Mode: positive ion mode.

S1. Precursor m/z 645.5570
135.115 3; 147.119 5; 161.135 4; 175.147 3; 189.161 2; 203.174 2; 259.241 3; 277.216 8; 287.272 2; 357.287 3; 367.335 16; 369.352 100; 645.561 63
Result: A weak lead: CE 18:4, C45H72O2, [M+H]+. Confidence 0.60. Eluted at 9.2 min.
Peaks: 645.561: C45H73O2+ (precursor) | 369.352: C27H45+ | 367.335: C27H43+ | 277.216: C18H29O2+

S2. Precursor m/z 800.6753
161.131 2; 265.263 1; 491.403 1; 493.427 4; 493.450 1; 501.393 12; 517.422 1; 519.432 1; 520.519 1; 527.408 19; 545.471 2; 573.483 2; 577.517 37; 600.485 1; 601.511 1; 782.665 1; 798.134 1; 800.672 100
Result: Ion formula probably C50H90NO6+. Eluted at 9.7 min.
Peaks: 800.672: C50H90NO6+ (precursor) | 577.517: C37H69O4+ | 527.408: C34H55O4+ | 501.393: C32H53O4+ | 493.427: C31H57O4+

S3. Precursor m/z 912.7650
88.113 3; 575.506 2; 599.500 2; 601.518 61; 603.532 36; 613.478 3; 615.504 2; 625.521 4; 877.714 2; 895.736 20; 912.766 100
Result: Ion formula probably C57H102NO7+. Eluted at 9.9 min.
Peaks: 912.766: C57H102NO7+ (precursor) | 895.736: C57H99O7+ (loss of NH3) | 625.521: C41H69O4+ | 603.532: C39H71O4+ | 601.518: C39H69O4+ | 599.500: C39H67O4+

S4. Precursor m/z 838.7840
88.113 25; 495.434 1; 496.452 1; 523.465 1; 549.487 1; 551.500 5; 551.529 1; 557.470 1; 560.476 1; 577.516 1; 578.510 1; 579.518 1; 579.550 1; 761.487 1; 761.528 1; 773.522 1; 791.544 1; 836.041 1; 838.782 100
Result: Ion formula probably C52H104NO6+. This scan alone may not settle the call. Eluted at 10.1 min.

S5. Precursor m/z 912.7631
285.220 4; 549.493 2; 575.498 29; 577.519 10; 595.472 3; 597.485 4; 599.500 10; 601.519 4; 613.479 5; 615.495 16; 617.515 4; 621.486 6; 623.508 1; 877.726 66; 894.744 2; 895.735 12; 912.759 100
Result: Ion formula probably C57H102NO7+. Eluted at 9.2 min.
Peaks: 912.759: C57H102NO7+ (precursor) | 895.735: C57H99O7+ (loss of NH3) | 877.726: C57H97O6+ (loss of H2O + NH3) | 617.515: C39H69O5+ | 613.479: C39H65O5+ | 601.519: C39H69O4+ | 599.500: C39H67O4+ | 597.485: C39H65O4+ | 595.472: C39H63O4+ | 577.519: C37H69O4+ | 285.220: C20H29O+

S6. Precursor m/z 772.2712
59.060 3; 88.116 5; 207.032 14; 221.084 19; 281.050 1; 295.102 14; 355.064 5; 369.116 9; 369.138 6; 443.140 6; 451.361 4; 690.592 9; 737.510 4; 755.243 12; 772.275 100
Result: Likely siloxane background ion. Confidence 0.95. Eluted at 9.2 min.

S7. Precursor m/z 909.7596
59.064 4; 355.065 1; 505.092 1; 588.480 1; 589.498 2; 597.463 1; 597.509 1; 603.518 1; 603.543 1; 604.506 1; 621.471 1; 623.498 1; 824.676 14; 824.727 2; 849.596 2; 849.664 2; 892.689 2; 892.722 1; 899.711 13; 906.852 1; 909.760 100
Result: Ion formula probably C57H101N2O6+. Another ion of the same compound would help confirm this. Eluted at 9.9 min.

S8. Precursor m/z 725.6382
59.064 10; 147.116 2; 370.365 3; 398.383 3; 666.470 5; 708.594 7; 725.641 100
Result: The ion is C43H85N2O6+. Another ion of the same compound would help confirm this. Eluted at 9.2 min.

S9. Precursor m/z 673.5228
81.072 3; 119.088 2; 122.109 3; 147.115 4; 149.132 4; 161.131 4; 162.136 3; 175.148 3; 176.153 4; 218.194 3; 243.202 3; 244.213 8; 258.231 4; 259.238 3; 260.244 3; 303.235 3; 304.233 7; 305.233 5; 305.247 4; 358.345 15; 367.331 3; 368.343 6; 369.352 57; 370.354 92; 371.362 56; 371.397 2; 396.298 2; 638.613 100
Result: Likely inorganic or metal-containing ion. This scan alone may not settle the call. Confidence 0.58. Eluted at 9.3 min.

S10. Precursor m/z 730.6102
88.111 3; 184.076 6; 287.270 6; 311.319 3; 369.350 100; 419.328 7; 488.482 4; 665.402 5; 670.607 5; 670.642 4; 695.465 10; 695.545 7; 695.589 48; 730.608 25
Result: Probably CE 22:6;O, C49H76O3, as [M+NH4]+. This scan alone may not settle the call. Confidence 0.78. Eluted at 9.3 min.
Peaks: 730.608: C49H80NO3+ (precursor) | 488.482: C33H62NO+ | 369.350: C27H45+ | 184.076: C12H10NO+

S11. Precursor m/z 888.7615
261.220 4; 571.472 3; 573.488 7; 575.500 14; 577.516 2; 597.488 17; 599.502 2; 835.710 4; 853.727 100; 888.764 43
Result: C55H102NO7+; most likely C55H98O7 as [M+NH4]+. No structure assigned. Class: Glycerolipids. Confidence 0.99. Eluted at 9.1 min.
Peaks: 888.764: C55H102NO7+ (precursor) | 853.727: C55H97O6+ (loss of H2O + NH3) | 573.488: C37H65O4+

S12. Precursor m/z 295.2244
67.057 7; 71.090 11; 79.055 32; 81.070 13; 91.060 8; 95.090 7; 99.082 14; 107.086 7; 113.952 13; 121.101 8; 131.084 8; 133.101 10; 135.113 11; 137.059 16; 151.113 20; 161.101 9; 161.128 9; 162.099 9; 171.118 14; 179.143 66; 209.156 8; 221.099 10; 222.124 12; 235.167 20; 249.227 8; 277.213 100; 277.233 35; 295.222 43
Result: The ion is C18H31O3+. This scan alone may not settle the call. Eluted at 9.5 min.

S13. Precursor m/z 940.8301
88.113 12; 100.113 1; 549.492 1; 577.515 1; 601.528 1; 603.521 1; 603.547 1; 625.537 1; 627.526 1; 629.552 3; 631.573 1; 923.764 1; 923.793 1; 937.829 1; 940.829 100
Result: Ion formula probably C60H110NO6+. Eluted at 10.1 min.

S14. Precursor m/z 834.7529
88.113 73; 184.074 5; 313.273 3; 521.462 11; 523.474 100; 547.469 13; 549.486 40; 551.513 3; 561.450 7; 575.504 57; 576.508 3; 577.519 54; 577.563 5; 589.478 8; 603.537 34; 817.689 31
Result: Ion formula probably C52H100NO6+. Confidence 0.63. Eluted at 9.6 min.
Peaks: 603.537: C39H71O4+ | 577.519: C37H69O4+ | 575.504: C37H67O4+ | 549.486: C35H65O4+ | 523.474: C33H63O4+

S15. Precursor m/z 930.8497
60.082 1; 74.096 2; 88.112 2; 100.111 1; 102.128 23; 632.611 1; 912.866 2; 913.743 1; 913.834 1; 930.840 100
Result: By mass alone: 102.128 C6H16N+, 88.112 C5H14N+, 74.096 C4H12N+. Formula: undetermined. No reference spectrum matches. Eluted at 10.2 min.

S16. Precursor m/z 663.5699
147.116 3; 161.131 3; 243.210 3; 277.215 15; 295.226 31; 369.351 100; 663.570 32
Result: C45H75O3+; most likely C45H74O3 as [M+H]+. No structure assigned. Class: Steroids and steroid derivatives. Confidence 1.00. Eluted at 9.5 min.
Possible structures for C45H74O3 [M+H]+ (probability): CCCCCc1oc(CCCCCCC(=O)OC2CCC3(C)C(=CCC4C3CCC3(C)C(C(C)CCCC(C)C)CCC43)C2)c(C)c1C (0.14) | not listed (0.86)
Peaks: 663.570: C45H75O3+ (precursor) | 369.351: C27H45+ | 295.226: C18H31O3+ | 277.215: C18H29O2+

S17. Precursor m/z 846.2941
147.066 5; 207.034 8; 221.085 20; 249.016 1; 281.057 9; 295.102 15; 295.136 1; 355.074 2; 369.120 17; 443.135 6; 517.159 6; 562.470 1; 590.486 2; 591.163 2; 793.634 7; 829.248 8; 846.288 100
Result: Likely siloxane background ion. Confidence 0.95. Eluted at 9.5 min.

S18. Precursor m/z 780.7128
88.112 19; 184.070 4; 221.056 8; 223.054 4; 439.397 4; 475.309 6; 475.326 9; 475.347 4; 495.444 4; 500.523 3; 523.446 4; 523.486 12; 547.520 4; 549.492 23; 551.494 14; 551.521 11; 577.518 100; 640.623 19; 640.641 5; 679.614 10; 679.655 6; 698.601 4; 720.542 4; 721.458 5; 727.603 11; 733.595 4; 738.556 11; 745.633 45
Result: Ion formula probably C48H94NO6+. Eluted at 9.3 min.
Peaks: 640.623: C40H82NO4+ | 577.518: C37H69O4+ | 495.444: C31H59O4+

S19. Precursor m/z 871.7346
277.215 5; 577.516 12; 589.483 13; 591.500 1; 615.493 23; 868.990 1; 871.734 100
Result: Ion formula probably C55H99O7+. Confidence 0.63. Eluted at 9.5 min.
Peaks: 871.734: C55H99O7+ (precursor) | 589.483: C37H65O5+ | 577.516: C37H69O4+ | 277.215: C18H29O2+

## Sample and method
Source given for the study: Homo sapiens
Study design: Obese subfertile women underwent a very low energy diet with liquid meal replacement or standard dietary counseling and education. Plasma was profiled before and after the intervention to assess metabolic effects of weight reduction.
Project: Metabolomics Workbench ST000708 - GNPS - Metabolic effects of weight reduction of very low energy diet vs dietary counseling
